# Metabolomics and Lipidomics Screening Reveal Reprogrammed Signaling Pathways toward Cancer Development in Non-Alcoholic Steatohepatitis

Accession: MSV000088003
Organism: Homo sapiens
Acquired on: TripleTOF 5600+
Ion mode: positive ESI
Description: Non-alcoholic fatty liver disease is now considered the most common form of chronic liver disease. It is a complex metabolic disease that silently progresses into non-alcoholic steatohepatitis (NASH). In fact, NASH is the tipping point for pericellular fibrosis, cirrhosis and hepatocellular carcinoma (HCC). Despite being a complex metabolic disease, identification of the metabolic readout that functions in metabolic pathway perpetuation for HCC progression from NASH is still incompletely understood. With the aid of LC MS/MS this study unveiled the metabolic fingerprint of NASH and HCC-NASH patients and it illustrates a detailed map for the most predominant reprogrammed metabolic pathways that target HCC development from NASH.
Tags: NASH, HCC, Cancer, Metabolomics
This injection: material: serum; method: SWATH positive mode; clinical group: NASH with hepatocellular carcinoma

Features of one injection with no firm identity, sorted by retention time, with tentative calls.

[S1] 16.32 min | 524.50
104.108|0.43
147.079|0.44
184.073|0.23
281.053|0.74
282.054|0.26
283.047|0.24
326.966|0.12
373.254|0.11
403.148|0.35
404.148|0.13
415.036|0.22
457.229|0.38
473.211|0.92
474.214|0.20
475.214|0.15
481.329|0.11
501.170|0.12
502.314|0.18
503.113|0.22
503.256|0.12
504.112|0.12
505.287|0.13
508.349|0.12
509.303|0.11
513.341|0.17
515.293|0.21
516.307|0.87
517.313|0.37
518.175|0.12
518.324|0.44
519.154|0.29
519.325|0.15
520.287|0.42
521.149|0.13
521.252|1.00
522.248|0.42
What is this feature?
Reads as siloxane background ion. A better scan would help confirm this. Confidence 0.93.

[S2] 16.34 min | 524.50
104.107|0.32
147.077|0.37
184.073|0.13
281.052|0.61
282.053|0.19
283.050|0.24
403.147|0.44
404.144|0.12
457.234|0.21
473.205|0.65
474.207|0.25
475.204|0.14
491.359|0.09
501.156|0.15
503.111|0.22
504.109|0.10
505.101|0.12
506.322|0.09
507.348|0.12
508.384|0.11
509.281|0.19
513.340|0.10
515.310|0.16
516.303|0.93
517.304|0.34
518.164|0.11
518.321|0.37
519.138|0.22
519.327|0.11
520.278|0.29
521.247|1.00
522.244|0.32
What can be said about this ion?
Reads as siloxane background ion. A better scan would help confirm this. Confidence 0.93.

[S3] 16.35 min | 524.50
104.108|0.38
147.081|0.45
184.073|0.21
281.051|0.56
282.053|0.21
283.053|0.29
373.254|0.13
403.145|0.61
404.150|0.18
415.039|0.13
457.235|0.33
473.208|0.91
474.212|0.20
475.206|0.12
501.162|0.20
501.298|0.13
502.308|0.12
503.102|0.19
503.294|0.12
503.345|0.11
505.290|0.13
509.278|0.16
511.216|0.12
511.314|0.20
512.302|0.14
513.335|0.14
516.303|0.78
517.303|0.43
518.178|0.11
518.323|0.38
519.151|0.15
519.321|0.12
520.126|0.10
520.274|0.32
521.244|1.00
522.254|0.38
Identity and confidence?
Reads as siloxane background ion. A better scan would help confirm this. Confidence 0.93.

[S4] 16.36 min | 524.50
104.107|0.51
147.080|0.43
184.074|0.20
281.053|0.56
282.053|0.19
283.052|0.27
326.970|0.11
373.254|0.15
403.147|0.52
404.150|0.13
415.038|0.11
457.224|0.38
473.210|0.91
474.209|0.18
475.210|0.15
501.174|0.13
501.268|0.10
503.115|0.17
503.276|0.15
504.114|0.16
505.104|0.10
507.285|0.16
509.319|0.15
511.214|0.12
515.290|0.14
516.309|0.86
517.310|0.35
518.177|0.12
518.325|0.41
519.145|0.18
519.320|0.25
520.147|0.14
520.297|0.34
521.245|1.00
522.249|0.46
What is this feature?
Reads as siloxane background ion. A better scan would help confirm this. Confidence 0.93.

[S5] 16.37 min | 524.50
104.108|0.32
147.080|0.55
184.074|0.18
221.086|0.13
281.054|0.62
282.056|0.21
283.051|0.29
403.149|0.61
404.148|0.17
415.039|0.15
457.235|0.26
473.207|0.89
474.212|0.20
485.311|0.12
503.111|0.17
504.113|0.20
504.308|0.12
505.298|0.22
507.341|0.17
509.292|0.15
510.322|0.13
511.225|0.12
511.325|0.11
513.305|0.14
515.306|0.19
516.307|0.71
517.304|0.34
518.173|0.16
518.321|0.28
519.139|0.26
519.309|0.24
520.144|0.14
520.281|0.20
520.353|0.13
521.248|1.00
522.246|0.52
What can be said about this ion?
Reads as siloxane background ion. A better scan would help confirm this. Confidence 0.93.

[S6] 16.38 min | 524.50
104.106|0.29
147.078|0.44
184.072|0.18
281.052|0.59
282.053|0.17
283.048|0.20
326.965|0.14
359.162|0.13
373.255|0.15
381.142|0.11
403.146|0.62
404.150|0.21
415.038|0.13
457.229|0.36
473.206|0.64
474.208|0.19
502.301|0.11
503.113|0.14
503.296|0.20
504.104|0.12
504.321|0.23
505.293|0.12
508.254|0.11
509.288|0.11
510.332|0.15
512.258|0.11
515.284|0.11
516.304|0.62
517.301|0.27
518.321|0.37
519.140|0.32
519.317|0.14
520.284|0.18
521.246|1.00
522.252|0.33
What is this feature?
Reads as siloxane background ion. A better scan would help confirm this. Confidence 0.93.

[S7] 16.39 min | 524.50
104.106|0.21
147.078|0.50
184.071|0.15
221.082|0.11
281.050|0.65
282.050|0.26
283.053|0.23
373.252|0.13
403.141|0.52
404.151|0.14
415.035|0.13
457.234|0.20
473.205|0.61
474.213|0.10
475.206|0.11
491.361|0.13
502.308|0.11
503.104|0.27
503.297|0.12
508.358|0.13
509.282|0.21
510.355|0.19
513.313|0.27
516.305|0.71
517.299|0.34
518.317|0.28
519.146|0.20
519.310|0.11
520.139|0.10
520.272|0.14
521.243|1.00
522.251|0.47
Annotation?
Reads as siloxane background ion. A better scan would help confirm this. Confidence 0.93.

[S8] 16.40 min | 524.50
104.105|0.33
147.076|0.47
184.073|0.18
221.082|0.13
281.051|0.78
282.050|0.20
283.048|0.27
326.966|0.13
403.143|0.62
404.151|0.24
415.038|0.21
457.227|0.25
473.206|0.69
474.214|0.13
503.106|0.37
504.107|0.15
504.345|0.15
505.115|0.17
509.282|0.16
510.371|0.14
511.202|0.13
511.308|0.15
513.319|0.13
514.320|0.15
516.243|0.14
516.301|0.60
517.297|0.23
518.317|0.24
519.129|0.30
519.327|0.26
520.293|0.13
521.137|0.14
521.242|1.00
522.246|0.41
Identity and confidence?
Reads as siloxane background ion. A better scan would help confirm this. Confidence 0.93.

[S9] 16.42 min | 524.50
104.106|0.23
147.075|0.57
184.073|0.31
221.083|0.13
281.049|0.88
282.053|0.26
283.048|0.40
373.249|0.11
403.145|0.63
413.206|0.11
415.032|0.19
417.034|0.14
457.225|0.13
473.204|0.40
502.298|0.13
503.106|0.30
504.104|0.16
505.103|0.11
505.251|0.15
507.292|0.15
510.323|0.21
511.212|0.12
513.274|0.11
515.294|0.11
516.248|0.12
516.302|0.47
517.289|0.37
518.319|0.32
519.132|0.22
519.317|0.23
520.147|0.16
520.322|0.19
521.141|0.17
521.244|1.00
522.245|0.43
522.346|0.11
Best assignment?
Reads as siloxane background ion. A better scan would help confirm this. Confidence 0.93.

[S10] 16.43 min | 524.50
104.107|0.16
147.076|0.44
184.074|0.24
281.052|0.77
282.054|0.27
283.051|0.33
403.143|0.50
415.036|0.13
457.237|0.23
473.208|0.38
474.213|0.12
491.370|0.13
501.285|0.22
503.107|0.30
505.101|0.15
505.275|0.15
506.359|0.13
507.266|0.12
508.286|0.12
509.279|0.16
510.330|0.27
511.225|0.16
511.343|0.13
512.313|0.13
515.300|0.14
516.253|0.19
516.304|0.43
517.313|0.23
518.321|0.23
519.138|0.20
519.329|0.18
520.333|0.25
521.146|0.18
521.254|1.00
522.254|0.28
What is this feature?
Reads as siloxane background ion. A better scan would help confirm this. Confidence 0.93.

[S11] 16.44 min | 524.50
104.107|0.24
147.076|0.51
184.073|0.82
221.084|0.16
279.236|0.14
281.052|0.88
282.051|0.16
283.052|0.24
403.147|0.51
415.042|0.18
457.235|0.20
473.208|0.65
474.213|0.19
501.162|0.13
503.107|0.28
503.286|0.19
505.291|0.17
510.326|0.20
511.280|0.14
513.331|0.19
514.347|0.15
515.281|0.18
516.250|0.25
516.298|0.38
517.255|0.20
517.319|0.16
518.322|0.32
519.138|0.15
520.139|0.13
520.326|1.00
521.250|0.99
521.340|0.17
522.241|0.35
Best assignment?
Reads as siloxane background ion. A better scan would help confirm this. Confidence 0.93.

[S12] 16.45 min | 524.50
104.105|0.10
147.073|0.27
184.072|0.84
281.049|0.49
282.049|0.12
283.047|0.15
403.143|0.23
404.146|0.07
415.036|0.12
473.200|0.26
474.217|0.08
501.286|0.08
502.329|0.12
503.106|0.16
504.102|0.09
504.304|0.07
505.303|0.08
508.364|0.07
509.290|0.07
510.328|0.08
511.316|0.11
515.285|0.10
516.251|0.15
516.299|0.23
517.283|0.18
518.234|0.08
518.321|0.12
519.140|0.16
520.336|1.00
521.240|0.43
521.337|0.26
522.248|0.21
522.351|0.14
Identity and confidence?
Reads as siloxane background ion. A better scan would help confirm this. Confidence 0.93.

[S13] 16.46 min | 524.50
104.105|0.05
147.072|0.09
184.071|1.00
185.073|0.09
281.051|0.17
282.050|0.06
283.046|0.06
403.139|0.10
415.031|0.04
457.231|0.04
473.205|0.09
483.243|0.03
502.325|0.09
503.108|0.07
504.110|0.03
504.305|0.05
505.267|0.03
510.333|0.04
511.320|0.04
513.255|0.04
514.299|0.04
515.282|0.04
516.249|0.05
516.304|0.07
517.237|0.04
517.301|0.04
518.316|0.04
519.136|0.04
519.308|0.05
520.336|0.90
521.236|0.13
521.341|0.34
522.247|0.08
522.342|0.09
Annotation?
Reads as siloxane background ion. A better scan would help confirm this. Confidence 0.93.

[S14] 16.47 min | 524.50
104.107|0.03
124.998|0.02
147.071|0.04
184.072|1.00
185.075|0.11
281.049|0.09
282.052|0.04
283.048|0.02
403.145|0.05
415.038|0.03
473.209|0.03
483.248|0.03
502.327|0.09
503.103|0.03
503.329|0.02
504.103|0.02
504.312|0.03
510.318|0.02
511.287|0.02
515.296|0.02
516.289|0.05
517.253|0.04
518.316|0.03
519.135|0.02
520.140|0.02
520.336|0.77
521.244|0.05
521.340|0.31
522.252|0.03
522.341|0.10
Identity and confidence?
Reads as siloxane background ion. A better scan would help confirm this. Confidence 0.93.

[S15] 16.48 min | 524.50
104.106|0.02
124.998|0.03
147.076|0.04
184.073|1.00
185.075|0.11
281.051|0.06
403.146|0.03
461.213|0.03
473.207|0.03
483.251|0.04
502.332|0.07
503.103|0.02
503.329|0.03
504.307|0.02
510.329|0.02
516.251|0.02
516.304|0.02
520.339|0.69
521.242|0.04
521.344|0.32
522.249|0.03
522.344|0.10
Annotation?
Reads as siloxane background ion. A better scan would help confirm this. Confidence 0.93.

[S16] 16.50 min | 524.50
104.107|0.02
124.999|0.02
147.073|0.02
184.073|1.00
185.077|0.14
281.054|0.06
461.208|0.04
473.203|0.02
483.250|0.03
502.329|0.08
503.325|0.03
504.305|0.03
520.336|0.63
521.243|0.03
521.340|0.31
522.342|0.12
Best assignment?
Reads as siloxane background ion. A better scan would help confirm this. Confidence 0.93.
